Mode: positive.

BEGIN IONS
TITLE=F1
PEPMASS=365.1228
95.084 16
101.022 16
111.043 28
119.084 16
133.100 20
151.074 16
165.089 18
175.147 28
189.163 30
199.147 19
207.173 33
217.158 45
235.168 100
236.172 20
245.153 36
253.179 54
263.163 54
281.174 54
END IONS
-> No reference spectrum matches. Formula: undetermined. Retention 3.3 min.

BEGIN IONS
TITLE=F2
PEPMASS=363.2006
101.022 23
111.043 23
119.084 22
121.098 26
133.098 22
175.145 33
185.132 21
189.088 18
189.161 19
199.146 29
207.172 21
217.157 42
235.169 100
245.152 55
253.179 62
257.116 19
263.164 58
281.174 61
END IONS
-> Ion C17H31O8+, likely [M+H]+ of C17H30O8; structure open. Another ion of the same compound would help confirm this. Retention 3.4 min.
Peak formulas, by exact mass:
  m/z 101.022 C4H5O3+
  m/z 111.043 C6H7O2+
  m/z 185.132 C14H17+
  m/z 199.146 C15H19+
  m/z 207.172 C14H23O+
  m/z 217.157 C15H21O+
  m/z 235.169 C15H23O2+
  m/z 245.152 C16H21O2+
  m/z 253.179 C15H25O3+
  m/z 263.164 C16H23O3+
  m/z 281.174 C16H25O4+ loss of CH6O4

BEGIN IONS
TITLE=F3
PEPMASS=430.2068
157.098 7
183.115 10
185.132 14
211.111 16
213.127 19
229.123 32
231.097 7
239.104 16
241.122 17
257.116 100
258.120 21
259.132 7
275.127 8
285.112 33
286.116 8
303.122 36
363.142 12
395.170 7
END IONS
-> Ion C20H32NO9+, likely [M+NH4]+ of C20H28O9; structure open. Retention 3.5 min.

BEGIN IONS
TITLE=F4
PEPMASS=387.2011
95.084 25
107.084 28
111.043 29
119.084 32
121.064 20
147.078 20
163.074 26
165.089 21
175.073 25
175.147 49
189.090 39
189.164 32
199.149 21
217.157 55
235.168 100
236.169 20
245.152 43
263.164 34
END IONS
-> Best ion formula, uncertain: C19H31O8+. Retention 4.1 min.
Peak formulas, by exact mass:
  m/z 95.084 C7H11+
  m/z 107.084 C8H11+
  m/z 111.043 C6H7O2+
  m/z 119.084 C9H11+
  m/z 121.064 C8H9O+
  m/z 163.074 C10H11O2+
  m/z 165.089 C10H13O2+
  m/z 175.147 C13H19+
  m/z 189.090 C12H13O2+
  m/z 189.164 C14H21+
  m/z 199.149 C15H19+
  m/z 217.157 C15H21O+
  m/z 235.168 C15H23O2+
  m/z 245.152 C16H21O2+
  m/z 263.164 C16H23O3+

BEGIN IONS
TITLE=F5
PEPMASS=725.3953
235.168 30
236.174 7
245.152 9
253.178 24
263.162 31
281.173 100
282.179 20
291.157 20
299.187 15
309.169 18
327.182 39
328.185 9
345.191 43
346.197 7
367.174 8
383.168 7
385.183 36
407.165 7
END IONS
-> Best ion formula, uncertain: C34H61O16+. Retention 3.4 min.
Peak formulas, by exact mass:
  m/z 235.168 C15H23O2+
  m/z 245.152 C16H21O2+
  m/z 253.178 C15H25O3+
  m/z 263.162 C16H23O3+
  m/z 281.173 C16H25O4+
  m/z 291.157 C17H23O4+
  m/z 309.169 C17H25O5+
  m/z 327.182 C17H27O6+
  m/z 345.191 C17H29O7+
  m/z 367.174 C19H27O7+
  m/z 383.168 C19H27O8+
  m/z 385.183 C19H29O8+

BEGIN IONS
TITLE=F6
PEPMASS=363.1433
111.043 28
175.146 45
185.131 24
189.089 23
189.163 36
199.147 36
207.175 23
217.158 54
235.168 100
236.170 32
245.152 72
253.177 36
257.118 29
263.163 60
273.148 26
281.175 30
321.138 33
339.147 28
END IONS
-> Best ion formula, uncertain: C19H23O7+. Retention 3.5 min.
Peak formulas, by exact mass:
  m/z 111.043 C6H7O2+
  m/z 175.146 C13H19+
  m/z 185.131 C14H17+
  m/z 189.089 C12H13O2+
  m/z 199.147 C15H19+
  m/z 217.158 C15H21O+
  m/z 245.152 C16H21O2+
  m/z 257.118 C16H17O3+
  m/z 263.163 C16H23O3+ loss of C3O4
  m/z 273.148 C17H21O3+ loss of C2H2O4

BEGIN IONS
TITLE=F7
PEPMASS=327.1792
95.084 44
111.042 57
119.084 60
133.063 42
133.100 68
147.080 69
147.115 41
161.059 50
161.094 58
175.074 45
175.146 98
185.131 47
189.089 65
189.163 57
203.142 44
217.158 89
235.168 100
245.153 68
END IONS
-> Ion C17H27O6+, likely [M+H]+ of C17H26O6; structure open. Retention 3.5 min.
Peak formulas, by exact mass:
  m/z 95.084 C7H11+
  m/z 119.084 C9H11+
  m/z 133.063 C9H9O+
  m/z 133.100 C10H13+
  m/z 147.080 C10H11O+
  m/z 161.059 C10H9O2+
  m/z 175.074 C11H11O2+
  m/z 185.131 C14H17+
  m/z 189.163 C14H21+
  m/z 203.142 C14H19O+
  m/z 217.158 C15H21O+
  m/z 235.168 C15H23O2+ loss of C2H4O4
  m/z 245.153 C16H21O2+ loss of CH6O4
Chance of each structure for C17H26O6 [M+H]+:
  2-(1-carboxyundec-10-enyl)-5-oxooxolane-2-carboxylic acid, C=CCCCCCCCCC(C(=O)O)C1(C(=O)O)CCC(=O)O1, p=29%
  CCCCCCC1C=CC(C(C)C(=O)O)C(C(=O)O)C1C(=O)O, p=4%
  CCCCCCC1C=CC(CCC(=O)O)C(C(=O)O)C1C(=O)O, p=3%
  not listed, p=64%

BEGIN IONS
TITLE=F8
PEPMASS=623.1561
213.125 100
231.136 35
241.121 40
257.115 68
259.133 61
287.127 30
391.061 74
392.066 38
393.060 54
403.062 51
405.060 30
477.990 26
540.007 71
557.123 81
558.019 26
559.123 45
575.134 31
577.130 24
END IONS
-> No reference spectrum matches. Formula candidates: C35H27O11+ 0.29. Retention 4.2 min.

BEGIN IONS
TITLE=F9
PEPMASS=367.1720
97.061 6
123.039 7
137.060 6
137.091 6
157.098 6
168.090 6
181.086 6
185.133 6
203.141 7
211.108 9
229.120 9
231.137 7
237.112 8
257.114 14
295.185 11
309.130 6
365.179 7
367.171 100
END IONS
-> Best ion formula, uncertain: C17H28NaO7+. This scan alone may not settle the call. Retention 3.6 min.
Peak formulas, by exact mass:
  m/z 97.061 C4H10NaO+
  m/z 137.060 C8H9O2+
  m/z 185.133 C14H17+
  m/z 229.120 C13H18NaO2+
  m/z 295.185 C15H28NaO4+ loss of C2O3
  m/z 309.130 C14H22NaO6+ loss of C3H6O
  m/z 367.171 C17H28NaO7+ precursor

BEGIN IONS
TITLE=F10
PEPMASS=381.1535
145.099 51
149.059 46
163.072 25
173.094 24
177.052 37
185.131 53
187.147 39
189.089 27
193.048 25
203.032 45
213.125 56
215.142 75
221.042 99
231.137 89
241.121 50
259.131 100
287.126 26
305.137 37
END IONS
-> Ion C19H25O8+, likely [M+H]+ of C19H24O8; structure open. Retention 3.3 min.
Peak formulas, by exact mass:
  m/z 149.059 C9H9O2+
  m/z 185.131 C14H17+
  m/z 187.147 C14H19+
  m/z 193.048 C10H9O4+
  m/z 203.032 C11H7O4+
  m/z 215.142 C15H19O+
  m/z 221.042 C11H9O5+
  m/z 231.137 C15H19O2+
  m/z 241.121 C16H17O2+
  m/z 259.131 C16H19O3+
  m/z 287.126 C17H19O4+ loss of C2H6O4
  m/z 305.137 C17H21O5+ loss of C2H4O3

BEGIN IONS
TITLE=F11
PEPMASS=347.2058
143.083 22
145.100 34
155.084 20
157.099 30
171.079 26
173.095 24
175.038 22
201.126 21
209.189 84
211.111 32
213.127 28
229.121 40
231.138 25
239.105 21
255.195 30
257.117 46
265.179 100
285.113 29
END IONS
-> [M+H]+ of C17H30O7; a weak lead is 3-Hydroxytetradecane-1,3,4-tricarboxylate, CCCCCCCCCCC(C(=O)O)C(O)(CCC(=O)O)C(=O)O or something close to it. Another ion of the same compound would help confirm this. Retention 4.3 min.
Peak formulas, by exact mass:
  m/z 145.100 C11H13+
  m/z 171.079 C12H11O+
  m/z 173.095 C12H13O+
  m/z 175.038 C10H7O3+
  m/z 201.126 C14H17O+
  m/z 209.189 C14H25O+
  m/z 213.127 C15H17O+
  m/z 229.121 C15H17O2+
  m/z 231.138 C15H19O2+
  m/z 255.195 C15H27O3+ loss of C2H4O4
  m/z 265.179 C16H25O3+ loss of CH6O4

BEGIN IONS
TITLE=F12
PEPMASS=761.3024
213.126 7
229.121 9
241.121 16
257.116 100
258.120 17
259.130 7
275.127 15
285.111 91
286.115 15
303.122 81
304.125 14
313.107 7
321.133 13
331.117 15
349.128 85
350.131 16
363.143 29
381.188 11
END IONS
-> Best ion formula, uncertain: C38H49O16+. Retention 3.9 min.
Peak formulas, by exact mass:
  m/z 213.126 C15H17O+
  m/z 229.121 C15H17O2+
  m/z 241.121 C16H17O2+
  m/z 257.116 C16H17O3+
  m/z 259.130 C16H19O3+
  m/z 275.127 C16H19O4+
  m/z 285.111 C17H17O4+
  m/z 303.122 C17H19O5+
  m/z 313.107 C18H17O5+
  m/z 321.133 C17H21O6+
  m/z 331.117 C18H19O6+
  m/z 349.128 C18H21O7+
  m/z 363.143 C19H23O7+
  m/z 381.188 C20H29O7+

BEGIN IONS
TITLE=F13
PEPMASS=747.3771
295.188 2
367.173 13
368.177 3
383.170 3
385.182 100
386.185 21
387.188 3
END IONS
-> Best ion formula, uncertain: C34H60NaO16+. Another ion of the same compound would help confirm this. Retention 3.4 min.

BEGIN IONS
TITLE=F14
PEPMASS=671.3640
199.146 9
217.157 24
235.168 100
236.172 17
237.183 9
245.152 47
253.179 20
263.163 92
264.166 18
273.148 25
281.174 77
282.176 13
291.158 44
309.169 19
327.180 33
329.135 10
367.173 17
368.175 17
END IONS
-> Best ion formula, uncertain: C34H55O13+. Another ion of the same compound would help confirm this. Retention 4.1 min.
Peak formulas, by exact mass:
  m/z 199.146 C15H19+
  m/z 217.157 C15H21O+
  m/z 235.168 C15H23O2+
  m/z 237.183 C15H25O2+
  m/z 245.152 C16H21O2+
  m/z 253.179 C15H25O3+
  m/z 263.163 C16H23O3+
  m/z 273.148 C17H21O3+
  m/z 281.174 C16H25O4+
  m/z 291.158 C17H23O4+
  m/z 309.169 C17H25O5+
  m/z 327.180 C17H27O6+
  m/z 329.135 C19H21O5+
  m/z 367.173 C19H27O7+

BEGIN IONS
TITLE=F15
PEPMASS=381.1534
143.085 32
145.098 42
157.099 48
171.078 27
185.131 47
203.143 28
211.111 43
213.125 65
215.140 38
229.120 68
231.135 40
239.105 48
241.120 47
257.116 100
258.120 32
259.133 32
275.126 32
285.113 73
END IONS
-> Ion C19H25O8+, likely [M+H]+ of C19H24O8; structure open. Retention 3.8 min.
Peak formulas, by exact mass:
  m/z 143.085 C11H11+
  m/z 185.131 C14H17+
  m/z 203.143 C14H19O+
  m/z 211.111 C15H15O+
  m/z 213.125 C15H17O+
  m/z 229.120 C15H17O2+
  m/z 239.105 C16H15O2+
  m/z 241.120 C16H17O2+
  m/z 257.116 C16H17O3+
  m/z 259.133 C16H19O3+
  m/z 275.126 C16H19O4+
  m/z 285.113 C17H17O4+ loss of C2H8O4

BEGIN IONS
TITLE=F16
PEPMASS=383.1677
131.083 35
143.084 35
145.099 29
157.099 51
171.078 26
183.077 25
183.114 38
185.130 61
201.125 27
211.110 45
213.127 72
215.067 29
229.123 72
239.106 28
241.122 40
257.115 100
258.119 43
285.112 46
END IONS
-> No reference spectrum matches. Formula candidates: C17H28NaO8+ 0.15. Retention 3.3 min.

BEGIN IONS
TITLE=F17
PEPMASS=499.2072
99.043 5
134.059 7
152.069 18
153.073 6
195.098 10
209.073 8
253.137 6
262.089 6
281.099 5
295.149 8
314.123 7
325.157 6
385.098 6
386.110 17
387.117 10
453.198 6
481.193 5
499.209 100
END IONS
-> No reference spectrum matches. Formula: undetermined. Precursor loses H2O to 481.193, CH2O2 to 453.198. Retention 3.3 min.

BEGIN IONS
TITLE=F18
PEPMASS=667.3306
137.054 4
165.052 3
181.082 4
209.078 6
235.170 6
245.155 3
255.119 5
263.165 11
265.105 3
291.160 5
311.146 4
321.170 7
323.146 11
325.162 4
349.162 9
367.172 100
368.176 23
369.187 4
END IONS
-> Best ion formula, uncertain: C32H52NaO13+. Retention 4.1 min.
Peak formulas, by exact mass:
  m/z 235.170 C15H23O2+
  m/z 255.119 C11H20NaO5+
  m/z 263.165 C16H23O3+
  m/z 291.160 C17H23O4+
  m/z 321.170 C18H25O5+

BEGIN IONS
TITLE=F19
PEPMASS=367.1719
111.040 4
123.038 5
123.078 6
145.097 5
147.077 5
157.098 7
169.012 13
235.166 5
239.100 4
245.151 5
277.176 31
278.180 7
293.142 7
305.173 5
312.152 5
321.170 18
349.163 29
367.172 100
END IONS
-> Best ion formula, uncertain: C17H28NaO7+. This scan alone may not settle the call. Retention 4.1 min.
Peak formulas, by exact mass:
  m/z 123.078 C6H12NaO+
  m/z 147.077 C8H12NaO+
  m/z 235.166 C13H24NaO2+
  m/z 277.176 C15H26NaO3+ loss of C2H2O4
  m/z 305.173 C16H26NaO4+ loss of CH2O3
  m/z 349.163 C17H26NaO6+ loss of H2O
  m/z 367.172 C17H28NaO7+ precursor

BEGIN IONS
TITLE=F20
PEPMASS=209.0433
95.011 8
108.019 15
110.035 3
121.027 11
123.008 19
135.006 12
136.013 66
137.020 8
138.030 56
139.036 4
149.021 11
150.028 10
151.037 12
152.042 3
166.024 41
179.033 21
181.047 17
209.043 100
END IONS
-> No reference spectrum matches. Formula: undetermined. Precursor loses CO to 181.047, CH2O to 179.033, C2H4O2 to 149.021. Retention 3.7 min.

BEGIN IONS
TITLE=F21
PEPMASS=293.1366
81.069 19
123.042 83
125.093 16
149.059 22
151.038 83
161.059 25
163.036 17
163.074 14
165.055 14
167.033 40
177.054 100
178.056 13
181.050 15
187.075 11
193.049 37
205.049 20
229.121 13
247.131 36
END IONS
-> [M+H]+ of C16H20O5; a weak lead is curvularin, CC1CCCCCC(=O)c2c(O)cc(O)cc2CC(=O)O1 or something close to it. Class: Macrolides and analogues. Retention 3.8 min.
Peak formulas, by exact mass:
  m/z 81.069 C6H9+
  m/z 149.059 C9H9O2+
  m/z 151.038 C8H7O3+
  m/z 161.059 C10H9O2+
  m/z 163.074 C10H11O2+
  m/z 165.055 C9H9O3+
  m/z 167.033 C8H7O4+
  m/z 177.054 C10H9O3+
  m/z 181.050 C9H9O4+
  m/z 187.075 C12H11O2+
  m/z 193.049 C10H9O4+
  m/z 205.049 C11H9O4+ loss of C5H12O
  m/z 229.121 C15H17O2+ loss of CH2O2 + H2O
  m/z 247.131 C15H19O3+ loss of CH2O2
Chance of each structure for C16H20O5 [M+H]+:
  curvularin, CC1CCCCCC(=O)c2c(O)cc(O)cc2CC(=O)O1, p=46%
  not listed, p=54%

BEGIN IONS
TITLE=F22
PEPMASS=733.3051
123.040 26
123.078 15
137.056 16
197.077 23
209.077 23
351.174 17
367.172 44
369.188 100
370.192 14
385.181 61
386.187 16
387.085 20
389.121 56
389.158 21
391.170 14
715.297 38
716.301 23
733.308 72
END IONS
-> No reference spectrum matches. Formula candidates: C35H50NaO15+ 0.71. If right, neutral C35H50O15, [M+Na]+. Assuming C35H50NaO15+: peaks explained: 715.297 C35H48NaO14+, 197.077 C8H14NaO4+, 137.056 C6H10NaO2+, 123.078 C6H12NaO+. Precursor loses H2O to 715.297. Retention 4.3 min.

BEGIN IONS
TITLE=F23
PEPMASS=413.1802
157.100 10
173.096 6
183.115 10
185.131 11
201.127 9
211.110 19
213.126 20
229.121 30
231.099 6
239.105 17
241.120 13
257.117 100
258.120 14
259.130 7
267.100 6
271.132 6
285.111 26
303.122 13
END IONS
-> Ion C20H29O9+, likely [M+H]+ of C20H28O9; structure open. Much of the strong signal is not assigned to this ion. Retention 3.5 min.

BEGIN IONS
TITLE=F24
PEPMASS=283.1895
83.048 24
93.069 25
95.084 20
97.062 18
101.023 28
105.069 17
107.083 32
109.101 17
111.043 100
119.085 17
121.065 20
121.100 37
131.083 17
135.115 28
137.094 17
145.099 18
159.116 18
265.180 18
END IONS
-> Ion C16H27O4+, likely [M+H]+ of C16H26O4; structure open. Retention 4.3 min.
Peak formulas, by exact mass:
  m/z 83.048 C5H7O+
  m/z 93.069 C7H9+
  m/z 101.023 C4H5O3+
  m/z 105.069 C8H9+
  m/z 109.101 C8H13+
  m/z 111.043 C6H7O2+
  m/z 119.085 C9H11+
  m/z 121.065 C8H9O+
  m/z 121.100 C9H13+
  m/z 135.115 C10H15+
  m/z 145.099 C11H13+
  m/z 265.180 C16H25O3+ loss of H2O

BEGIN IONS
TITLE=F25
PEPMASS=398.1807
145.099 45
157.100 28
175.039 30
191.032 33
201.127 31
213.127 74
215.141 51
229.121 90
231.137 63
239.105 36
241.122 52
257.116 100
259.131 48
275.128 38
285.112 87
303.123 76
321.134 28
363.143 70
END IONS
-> Ion C19H28NO8+, likely [M+NH4]+ of C19H24O8; structure open. Retention 4.0 min.
Peak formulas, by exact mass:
  m/z 157.100 C12H13+
  m/z 175.039 C10H7O3+
  m/z 191.032 C10H7O4+
  m/z 201.127 C14H17O+
  m/z 213.127 C15H17O+
  m/z 215.141 C15H19O+
  m/z 229.121 C15H17O2+
  m/z 231.137 C15H19O2+
  m/z 239.105 C16H15O2+
  m/z 241.122 C16H17O2+
  m/z 257.116 C16H17O3+
  m/z 259.131 C16H19O3+
  m/z 275.128 C16H19O4+
  m/z 285.112 C17H17O4+
  m/z 303.123 C17H19O5+ loss of C2H9NO3
  m/z 321.134 C17H21O6+ loss of C2H7NO2
  m/z 363.143 C19H23O7+ loss of H2O + NH3

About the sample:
Listed for the study as a whole: Acremonium antarcticum, Acremonium blochii, Acremonium furcatum, Acremonium persicinum
Instrument: impact HD
Preparation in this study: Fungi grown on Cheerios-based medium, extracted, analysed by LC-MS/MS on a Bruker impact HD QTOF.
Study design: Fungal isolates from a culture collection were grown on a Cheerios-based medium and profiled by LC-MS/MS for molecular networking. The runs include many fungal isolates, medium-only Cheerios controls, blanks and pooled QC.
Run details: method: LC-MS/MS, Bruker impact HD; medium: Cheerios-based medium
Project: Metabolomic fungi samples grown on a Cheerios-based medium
Keywords: Metabolomic, fungi, Microbes, Cheerios
